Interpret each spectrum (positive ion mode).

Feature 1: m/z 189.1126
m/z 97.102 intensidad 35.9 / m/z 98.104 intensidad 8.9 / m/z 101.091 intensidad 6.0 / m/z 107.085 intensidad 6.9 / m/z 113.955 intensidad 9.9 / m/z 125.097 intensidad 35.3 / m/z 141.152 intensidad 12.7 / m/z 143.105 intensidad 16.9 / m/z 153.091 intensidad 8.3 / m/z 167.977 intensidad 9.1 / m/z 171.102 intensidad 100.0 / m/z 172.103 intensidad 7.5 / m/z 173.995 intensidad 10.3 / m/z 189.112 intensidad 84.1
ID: [M+H]+ of C9H16O4; best candidate, uncertain: Azelaic acid, O=C(O)CCCCCCCC(=O)O. Likely class: Fatty Acyls. Retention time: 194 s.
Annotated peaks: m/z 189.112 C9H17O4+ precursor | m/z 171.102 C9H15O3+ (H2O lost) | m/z 153.091 C9H13O2+ (2 H2O lost) | m/z 125.097 C8H13O+ (CH2O2 + H2O lost) | m/z 107.085 C8H11+ (CH6O4 lost) | m/z 97.102 C7H13+ (C2H4O4 lost)
Candidates for C9H16O4 [M+H]+, with the chance of each: 0.66 Azelaic acid, O=C(O)CCCCCCCC(=O)O | 0.34 not listed

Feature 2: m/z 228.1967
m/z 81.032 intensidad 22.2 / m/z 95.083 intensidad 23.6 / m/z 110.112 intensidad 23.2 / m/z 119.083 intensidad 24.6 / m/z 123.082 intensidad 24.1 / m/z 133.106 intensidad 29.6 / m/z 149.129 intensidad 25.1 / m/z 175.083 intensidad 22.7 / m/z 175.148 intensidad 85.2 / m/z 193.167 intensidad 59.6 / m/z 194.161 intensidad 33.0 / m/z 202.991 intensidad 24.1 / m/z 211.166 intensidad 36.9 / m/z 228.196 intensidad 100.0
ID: Ion formula probably C13H26NO2+. Some main peaks are unassigned, so the spectrum may be mixed. Retention time: 271 s.

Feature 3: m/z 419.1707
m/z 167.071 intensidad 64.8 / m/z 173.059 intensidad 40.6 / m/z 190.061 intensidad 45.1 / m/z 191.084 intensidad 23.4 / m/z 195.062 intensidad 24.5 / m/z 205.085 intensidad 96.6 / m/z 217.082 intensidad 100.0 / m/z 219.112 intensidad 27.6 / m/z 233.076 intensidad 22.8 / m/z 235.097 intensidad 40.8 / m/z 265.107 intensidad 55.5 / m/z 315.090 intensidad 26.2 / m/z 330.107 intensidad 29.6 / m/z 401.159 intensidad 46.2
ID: Ion formula probably C22H27O8+. This scan alone may not settle the call. Some main peaks are unassigned, so the spectrum may be mixed. Retention time: 191 s.

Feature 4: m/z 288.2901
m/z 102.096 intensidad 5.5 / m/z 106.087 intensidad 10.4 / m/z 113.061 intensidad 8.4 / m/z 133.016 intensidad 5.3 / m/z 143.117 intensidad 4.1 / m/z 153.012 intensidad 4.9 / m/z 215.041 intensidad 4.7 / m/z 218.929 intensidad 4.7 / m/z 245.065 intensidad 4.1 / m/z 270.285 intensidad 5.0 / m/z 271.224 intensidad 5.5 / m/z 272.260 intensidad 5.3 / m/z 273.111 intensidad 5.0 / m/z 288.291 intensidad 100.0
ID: Composition C17H38NO2+; not identified further. This scan alone may not settle the call. Retention time: 292 s.

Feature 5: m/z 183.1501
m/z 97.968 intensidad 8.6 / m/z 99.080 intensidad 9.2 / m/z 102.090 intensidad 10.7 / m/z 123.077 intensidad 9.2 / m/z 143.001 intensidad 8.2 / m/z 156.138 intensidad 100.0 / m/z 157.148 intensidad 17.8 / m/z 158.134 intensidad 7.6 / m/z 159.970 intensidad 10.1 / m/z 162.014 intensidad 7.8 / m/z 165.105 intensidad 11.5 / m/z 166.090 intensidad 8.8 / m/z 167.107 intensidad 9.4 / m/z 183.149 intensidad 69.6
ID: Ion C10H19N2O+, likely [M+H]+ of C10H18N2O; structure open. This scan alone may not settle the call. Retention time: 203 s.
Annotated peaks: m/z 183.149 C10H19N2O+ precursor | m/z 156.138 C9H18NO+ (HCN lost) | m/z 99.080 C6H11O+ (C4H8N2 lost)

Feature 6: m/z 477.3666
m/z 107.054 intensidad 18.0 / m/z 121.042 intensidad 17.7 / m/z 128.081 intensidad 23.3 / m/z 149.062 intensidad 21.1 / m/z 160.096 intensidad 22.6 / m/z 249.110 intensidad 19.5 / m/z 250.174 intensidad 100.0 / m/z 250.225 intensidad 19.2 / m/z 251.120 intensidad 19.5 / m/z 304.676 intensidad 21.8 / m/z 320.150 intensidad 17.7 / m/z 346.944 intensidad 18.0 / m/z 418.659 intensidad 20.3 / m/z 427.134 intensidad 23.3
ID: Unknown. Retention time: 276 s.

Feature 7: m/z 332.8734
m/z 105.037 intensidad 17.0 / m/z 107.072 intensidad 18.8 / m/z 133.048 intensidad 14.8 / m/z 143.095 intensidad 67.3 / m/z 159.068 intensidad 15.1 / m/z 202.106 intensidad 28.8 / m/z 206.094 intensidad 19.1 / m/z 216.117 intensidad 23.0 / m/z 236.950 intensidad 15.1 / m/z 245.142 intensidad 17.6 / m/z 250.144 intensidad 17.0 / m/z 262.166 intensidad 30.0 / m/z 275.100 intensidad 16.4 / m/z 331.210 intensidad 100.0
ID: No annotation. Retention time: 203 s.

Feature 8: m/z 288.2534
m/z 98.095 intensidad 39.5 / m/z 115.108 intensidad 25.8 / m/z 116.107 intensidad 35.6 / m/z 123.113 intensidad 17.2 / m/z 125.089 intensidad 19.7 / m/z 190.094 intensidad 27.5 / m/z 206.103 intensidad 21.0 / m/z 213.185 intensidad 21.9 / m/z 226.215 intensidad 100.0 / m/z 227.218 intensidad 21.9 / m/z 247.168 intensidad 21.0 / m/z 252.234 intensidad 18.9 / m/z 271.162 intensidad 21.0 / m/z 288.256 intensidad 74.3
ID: By mass alone: 98.095 C6H12N+. Retention time: 277 s.

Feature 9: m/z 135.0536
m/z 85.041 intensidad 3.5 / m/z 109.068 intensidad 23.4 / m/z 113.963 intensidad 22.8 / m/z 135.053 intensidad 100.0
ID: Ion formula probably C5H8N2NaO+. This ion alone may not settle the call. Retention time: 278 s.

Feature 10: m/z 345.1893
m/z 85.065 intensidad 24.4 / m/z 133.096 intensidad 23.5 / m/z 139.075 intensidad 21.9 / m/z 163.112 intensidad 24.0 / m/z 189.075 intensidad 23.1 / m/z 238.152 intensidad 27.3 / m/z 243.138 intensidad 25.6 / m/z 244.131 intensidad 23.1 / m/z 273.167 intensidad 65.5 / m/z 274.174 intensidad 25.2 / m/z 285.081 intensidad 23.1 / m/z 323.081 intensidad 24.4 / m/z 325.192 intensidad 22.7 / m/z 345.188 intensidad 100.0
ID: By mass alone: 163.112 C11H15O+, 133.096 C5H13N2O2+. Retention time: 208 s.

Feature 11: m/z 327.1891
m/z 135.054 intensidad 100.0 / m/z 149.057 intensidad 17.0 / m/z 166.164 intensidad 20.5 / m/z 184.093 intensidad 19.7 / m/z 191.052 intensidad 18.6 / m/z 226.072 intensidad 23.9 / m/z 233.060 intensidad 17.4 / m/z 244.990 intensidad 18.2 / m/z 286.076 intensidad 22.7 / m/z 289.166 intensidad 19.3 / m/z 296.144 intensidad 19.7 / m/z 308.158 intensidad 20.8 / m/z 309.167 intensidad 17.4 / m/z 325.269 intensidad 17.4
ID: Mass differences fit CH5N to 296.144. Retention time: 291 s.

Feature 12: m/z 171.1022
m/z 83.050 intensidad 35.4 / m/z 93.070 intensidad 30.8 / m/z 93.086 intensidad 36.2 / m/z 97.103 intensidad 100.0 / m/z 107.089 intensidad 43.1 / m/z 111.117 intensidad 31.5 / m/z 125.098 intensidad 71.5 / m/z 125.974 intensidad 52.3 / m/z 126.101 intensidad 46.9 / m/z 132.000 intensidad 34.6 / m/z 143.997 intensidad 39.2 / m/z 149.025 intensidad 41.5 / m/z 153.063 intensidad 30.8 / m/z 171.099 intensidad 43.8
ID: Composition C9H15O3+; not identified further. This scan alone may not settle the call. Some main peaks are unassigned, so the spectrum may be mixed. Retention time: 196 s.

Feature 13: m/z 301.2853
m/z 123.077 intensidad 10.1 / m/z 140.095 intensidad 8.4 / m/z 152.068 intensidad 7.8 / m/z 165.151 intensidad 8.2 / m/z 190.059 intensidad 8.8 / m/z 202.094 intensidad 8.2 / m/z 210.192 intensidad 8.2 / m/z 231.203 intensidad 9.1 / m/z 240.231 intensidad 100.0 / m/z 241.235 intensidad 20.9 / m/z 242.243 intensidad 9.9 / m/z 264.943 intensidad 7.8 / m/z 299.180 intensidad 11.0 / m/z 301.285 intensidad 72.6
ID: Ion C17H37N2O2+, likely [M+H]+ of C17H36N2O2; structure open. This scan alone may not settle the call. Retention time: 289 s.
Annotated peaks: m/z 301.285 C17H37N2O2+ precursor | m/z 240.231 C15H30NO+ (C2H7NO lost)
Candidates, with the chance of each: 0.24 lauramidopropyl dimethylamine oxide, CCCCCCCCCCCC(=O)NCCC[N+](C)(C)[O-] as [M+H]+ | 0.05 N-[3-(2-hydroxyethylamino)propyl]dodecanamide, CCCCCCCCCCCC(=O)NCCCNCCO as [M+H]+ | 0.05 3-(dodecanoylamino)propyl-hydroxy-dimethylazanium, CCCCCCCCCCCC(=O)NCCC[N+](C)(C)O as [M]+ | 0.04 N-[2-(2-hydroxyethylamino)ethyl]tridecanamide, CCCCCCCCCCCCC(=O)NCCNCCO as [M+H]+ | 0.04 N-[3-(2-aminoethoxy)propyl]dodecanamide, CCCCCCCCCCCC(=O)NCCCOCCN as [M+H]+ | 0.58 not listed

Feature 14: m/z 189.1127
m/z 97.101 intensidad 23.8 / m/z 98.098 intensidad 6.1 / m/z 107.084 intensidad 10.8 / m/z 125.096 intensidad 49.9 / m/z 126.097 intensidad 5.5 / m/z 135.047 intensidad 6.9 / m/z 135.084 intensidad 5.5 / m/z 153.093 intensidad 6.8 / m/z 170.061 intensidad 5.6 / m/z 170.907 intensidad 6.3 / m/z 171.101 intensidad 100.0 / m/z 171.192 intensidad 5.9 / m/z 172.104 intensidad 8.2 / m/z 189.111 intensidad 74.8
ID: [M+H]+ of C9H16O4; best candidate, uncertain: Azelaic acid, O=C(O)CCCCCCCC(=O)O. Likely class: Fatty Acyls. This scan alone may not settle the call. Retention time: 193 s.
Annotated peaks: m/z 189.111 C9H17O4+ precursor | m/z 171.101 C9H15O3+ (H2O lost) | m/z 125.096 C8H13O+ (CH2O2 + H2O lost) | m/z 97.101 C7H13+ (C2H4O4 lost)
Candidates for C9H16O4 [M+H]+, with the chance of each: 0.64 Azelaic acid, O=C(O)CCCCCCCC(=O)O | 0.36 not listed

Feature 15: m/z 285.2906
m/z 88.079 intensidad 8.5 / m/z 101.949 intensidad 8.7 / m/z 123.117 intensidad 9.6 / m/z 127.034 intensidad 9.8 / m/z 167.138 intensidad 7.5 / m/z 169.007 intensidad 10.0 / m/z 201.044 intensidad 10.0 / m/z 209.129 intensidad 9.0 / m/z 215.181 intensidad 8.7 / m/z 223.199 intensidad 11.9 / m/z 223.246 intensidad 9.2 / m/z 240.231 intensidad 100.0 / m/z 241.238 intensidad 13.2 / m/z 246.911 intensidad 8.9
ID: Ion C17H37N2O+, likely [M+H]+ of C17H36N2O; structure open. This scan alone may not settle the call. Retention time: 292 s.
Annotated peaks: m/z 240.231 C15H30NO+ (C2H7N lost) | m/z 123.117 C9H15+
Candidates for C17H36N2O [M+H]+, with the chance of each: 0.14 N-[3-(Dimethylamino)propyl]dodecanamide, CCCCCCCCCCCC(=O)NCCCN(C)C | 0.05 N-[2-(dimethylamino)ethyl]tridecanamide, CCCCCCCCCCCCC(=O)NCCN(C)C | 0.03 N-[3-(ethylamino)propyl]dodecanamide, CCCCCCCCCCCC(=O)NCCCNCC | 0.78 not listed

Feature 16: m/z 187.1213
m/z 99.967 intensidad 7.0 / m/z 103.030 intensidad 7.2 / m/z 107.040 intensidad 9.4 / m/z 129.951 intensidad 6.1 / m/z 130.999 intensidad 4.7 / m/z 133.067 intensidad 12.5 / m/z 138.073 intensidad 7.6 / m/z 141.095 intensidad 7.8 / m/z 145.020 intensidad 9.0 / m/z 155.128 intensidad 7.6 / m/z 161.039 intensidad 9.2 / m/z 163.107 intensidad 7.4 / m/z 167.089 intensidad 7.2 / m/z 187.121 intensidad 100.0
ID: Ion formula probably C10H16N2Na+. This ion alone may not settle the call. Retention time: 261 s.

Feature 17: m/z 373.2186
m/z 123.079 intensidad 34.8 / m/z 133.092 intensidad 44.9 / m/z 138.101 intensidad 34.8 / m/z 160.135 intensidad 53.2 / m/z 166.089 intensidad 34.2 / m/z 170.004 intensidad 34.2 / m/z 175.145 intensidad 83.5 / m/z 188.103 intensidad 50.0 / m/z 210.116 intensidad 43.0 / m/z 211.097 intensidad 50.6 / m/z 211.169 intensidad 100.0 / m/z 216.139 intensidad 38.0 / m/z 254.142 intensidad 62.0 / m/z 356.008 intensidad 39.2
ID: Tentative formulas, best first: C18H33N2O4S+ (score 0.09, explains 68%). Retention time: 194 s.

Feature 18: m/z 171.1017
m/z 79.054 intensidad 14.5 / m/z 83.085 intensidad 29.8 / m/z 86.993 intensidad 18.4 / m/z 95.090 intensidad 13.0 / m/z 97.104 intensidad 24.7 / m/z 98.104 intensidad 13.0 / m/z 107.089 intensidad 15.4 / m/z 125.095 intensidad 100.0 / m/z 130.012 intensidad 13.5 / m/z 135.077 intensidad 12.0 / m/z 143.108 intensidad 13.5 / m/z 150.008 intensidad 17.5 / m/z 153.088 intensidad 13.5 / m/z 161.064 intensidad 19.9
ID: Composition C9H15O3+; not identified further. This scan alone may not settle the call. Retention time: 193 s.

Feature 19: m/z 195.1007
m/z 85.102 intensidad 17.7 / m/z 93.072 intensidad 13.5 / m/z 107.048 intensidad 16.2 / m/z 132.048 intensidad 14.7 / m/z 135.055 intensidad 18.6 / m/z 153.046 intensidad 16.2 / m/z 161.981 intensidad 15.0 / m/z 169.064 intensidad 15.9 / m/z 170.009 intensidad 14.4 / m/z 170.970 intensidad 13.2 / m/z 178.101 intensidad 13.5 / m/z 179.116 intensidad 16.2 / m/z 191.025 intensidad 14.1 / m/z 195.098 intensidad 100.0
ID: By mass alone: 85.102 C6H13+. Retention time: 208 s.

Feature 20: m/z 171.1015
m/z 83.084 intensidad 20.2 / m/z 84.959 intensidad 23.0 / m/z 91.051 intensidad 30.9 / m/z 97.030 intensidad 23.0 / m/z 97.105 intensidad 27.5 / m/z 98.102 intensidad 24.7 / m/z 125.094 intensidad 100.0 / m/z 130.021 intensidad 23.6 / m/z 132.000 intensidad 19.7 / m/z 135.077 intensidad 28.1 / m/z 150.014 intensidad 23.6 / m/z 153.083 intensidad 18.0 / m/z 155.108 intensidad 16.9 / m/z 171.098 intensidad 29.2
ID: Mass differences fit CH2O2 to 125.094. By mass alone: 155.108 C9H15O2+, 83.084 C6H11+. Retention time: 192 s.

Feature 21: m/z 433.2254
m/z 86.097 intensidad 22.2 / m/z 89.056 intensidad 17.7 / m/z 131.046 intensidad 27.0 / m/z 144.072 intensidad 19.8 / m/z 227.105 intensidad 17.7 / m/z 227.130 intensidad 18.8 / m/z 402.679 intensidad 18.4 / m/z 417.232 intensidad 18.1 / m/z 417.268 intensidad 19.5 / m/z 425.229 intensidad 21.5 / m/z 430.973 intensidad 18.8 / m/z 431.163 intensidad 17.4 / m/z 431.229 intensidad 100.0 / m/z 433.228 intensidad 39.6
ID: By mass alone: 86.097 C5H12N+. Commonly read as 86.097 (leucine or isoleucine immonium), though other structures fit. Retention time: 225 s.

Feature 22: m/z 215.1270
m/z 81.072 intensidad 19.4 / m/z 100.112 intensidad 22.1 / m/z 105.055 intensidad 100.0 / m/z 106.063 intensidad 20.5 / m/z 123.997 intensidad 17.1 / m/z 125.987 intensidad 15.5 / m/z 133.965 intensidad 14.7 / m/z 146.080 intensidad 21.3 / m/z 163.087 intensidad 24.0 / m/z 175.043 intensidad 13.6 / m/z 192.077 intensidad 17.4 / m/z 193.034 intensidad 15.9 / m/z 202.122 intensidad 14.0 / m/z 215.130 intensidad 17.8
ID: By mass alone: 146.080 C6H12NO3+, 105.055 C4H9O3+. Retention time: 286 s.

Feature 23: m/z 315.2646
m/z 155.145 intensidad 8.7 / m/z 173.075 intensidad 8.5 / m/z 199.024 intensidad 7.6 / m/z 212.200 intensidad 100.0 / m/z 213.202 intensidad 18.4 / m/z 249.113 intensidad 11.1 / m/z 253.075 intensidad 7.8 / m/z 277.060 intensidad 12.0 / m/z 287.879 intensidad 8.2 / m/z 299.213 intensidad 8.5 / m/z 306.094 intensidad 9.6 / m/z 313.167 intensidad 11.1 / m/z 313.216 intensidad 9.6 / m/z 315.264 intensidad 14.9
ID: Tentative formulas, best first: C17H35N2O3+ (score 0.15, explains 19%). Retention time: 247 s.

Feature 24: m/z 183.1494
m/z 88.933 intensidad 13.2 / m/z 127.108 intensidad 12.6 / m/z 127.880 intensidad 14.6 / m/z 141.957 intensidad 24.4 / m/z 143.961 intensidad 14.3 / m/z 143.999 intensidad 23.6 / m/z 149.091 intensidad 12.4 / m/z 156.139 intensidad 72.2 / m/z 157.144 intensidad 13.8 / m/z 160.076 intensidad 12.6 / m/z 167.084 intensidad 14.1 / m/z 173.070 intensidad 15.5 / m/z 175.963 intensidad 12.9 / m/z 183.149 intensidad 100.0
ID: Composition C10H19N2O+; not identified further. This scan alone may not settle the call. Some main peaks are unassigned, so the spectrum may be mixed. Retention time: 201 s.

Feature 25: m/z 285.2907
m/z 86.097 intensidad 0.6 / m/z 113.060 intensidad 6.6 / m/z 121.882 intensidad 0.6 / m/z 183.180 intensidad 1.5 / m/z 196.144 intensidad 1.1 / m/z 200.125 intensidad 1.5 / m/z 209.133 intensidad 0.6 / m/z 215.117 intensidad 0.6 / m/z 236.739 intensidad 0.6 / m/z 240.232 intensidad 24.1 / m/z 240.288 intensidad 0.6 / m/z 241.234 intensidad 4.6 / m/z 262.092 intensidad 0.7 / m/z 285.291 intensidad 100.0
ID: Ion C17H37N2O+, likely [M+H]+ of C17H36N2O; structure open. This scan alone may not settle the call. Retention time: 285 s.
Annotated peaks: m/z 285.291 C17H37N2O+ precursor | m/z 240.232 C15H30NO+ (C2H7N lost)
Candidates for C17H36N2O [M+H]+, with the chance of each: 0.08 N-[3-(Dimethylamino)propyl]dodecanamide, CCCCCCCCCCCC(=O)NCCCN(C)C | 0.05 N-[2-(dimethylamino)ethyl]tridecanamide, CCCCCCCCCCCCC(=O)NCCN(C)C | 0.87 not listed

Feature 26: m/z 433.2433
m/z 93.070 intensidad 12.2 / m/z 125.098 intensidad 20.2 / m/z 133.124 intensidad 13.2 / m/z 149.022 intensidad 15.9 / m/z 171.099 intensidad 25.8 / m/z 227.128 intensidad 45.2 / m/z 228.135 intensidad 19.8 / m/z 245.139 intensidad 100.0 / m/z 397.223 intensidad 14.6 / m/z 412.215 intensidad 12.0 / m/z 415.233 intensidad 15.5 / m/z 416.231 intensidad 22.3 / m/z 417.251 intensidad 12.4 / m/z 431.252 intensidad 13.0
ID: Composition C21H37O9+; not identified further. This scan alone may not settle the call. Retention time: 263 s.

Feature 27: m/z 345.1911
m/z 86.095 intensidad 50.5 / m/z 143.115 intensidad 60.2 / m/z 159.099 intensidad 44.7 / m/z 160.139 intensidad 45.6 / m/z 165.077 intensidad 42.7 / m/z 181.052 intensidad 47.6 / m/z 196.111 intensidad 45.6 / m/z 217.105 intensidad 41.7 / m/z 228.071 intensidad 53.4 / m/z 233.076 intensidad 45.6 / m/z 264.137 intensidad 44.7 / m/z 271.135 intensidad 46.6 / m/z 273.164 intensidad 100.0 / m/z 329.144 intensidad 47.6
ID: By mass alone: 86.095 C5H12N+. Commonly read as 86.095 (leucine or isoleucine immonium), though other structures fit. Retention time: 209 s.

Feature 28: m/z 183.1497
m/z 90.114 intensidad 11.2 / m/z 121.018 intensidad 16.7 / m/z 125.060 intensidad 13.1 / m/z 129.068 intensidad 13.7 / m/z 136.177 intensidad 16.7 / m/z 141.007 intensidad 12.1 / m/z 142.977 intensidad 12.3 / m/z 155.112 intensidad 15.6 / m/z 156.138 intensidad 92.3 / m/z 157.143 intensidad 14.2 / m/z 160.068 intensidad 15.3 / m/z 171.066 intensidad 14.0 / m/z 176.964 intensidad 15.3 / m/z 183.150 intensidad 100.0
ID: Composition C10H19N2O+; not identified further. This scan alone may not settle the call. Retention time: 204 s.

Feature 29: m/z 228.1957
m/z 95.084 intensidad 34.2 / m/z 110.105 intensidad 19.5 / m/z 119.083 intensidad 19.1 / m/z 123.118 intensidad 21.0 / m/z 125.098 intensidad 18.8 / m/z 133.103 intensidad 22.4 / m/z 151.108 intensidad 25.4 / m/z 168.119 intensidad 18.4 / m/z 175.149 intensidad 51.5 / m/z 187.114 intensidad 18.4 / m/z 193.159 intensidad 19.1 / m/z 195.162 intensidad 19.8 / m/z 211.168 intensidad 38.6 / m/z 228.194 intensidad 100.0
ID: Mass differences fit NH3 to 211.168. By mass alone: 123.118 C9H15+. Retention time: 270 s.

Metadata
Sample origin: Homo sapiens
Acquired on: maXis
Material: hand skin swab
Method: C18 reverse phase, ESI positive, maXis
Clinical group: healthy
Extract: ethanol-water (1:1)
Project: Trace detection of skin molecules on objects Volunteers 1-11 MS/MS Data
MassIVE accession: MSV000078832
